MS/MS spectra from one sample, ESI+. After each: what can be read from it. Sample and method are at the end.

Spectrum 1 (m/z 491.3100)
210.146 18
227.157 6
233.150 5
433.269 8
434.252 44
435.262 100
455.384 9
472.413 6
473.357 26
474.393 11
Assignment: Formula candidates: C27H43N2O6+, score 0.16. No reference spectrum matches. Retention 29.7 min.

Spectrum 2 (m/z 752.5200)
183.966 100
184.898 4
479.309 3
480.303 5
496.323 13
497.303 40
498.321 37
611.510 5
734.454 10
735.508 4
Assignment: Formula candidates: C40H76NNaO8P+, score 0.08. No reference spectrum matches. Retention 32.0 min.

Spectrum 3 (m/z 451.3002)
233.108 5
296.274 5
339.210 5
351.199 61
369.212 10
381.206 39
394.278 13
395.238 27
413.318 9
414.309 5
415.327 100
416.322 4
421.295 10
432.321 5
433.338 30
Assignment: Neutral losses: HCl to 415.327, C4H8 to 395.238. No confident formula. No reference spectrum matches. Retention 23.9 min.

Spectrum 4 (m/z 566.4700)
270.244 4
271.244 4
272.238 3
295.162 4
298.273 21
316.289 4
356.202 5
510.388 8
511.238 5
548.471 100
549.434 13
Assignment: Best ion formula, uncertain: C34H64NO5+. Retention 29.9 min.
Peaks: 548.471: C34H62NO4+ loss of H2O; 298.273: C18H36NO2+; 271.244: C20H31+

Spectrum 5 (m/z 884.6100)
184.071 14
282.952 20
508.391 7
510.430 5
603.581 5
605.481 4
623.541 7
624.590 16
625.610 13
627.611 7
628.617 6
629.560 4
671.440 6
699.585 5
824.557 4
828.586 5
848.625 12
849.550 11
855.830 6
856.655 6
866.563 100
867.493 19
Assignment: Best ion formula, uncertain: C52H87NO8P+. Some main peaks are unassigned, so the spectrum may be mixed. Retention 28.5 min.

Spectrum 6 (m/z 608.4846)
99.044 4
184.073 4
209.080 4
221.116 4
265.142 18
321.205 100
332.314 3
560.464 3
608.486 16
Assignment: Formula candidates: C36H66NO6+, score 0.42. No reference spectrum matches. Retention 24.3 min.

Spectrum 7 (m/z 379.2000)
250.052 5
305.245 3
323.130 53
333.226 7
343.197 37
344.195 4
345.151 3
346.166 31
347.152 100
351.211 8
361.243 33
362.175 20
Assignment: Best ion formula, uncertain: C23H27N2O3+. Retention 18.2 min.
Peaks: 362.175: C23H24NO3+ loss of NH3

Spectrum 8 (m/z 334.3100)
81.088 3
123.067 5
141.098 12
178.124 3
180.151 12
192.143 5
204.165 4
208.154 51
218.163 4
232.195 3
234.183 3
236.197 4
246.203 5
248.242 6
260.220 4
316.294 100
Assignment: The ion is C22H40NO+. This scan alone may not settle the call. Some main peaks are unassigned, so the spectrum may be mixed. Retention 21.9 min.

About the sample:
Sample origin: Homo sapiens
MS platform: LTQ Orbitrap Velos
Preparation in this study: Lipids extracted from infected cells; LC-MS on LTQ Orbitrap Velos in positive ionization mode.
Material: cells
Time: 12 h post-infection
Treatment: mock infection
Method: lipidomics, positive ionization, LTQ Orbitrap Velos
Dose: MOI 5
Strain: 2B4
Data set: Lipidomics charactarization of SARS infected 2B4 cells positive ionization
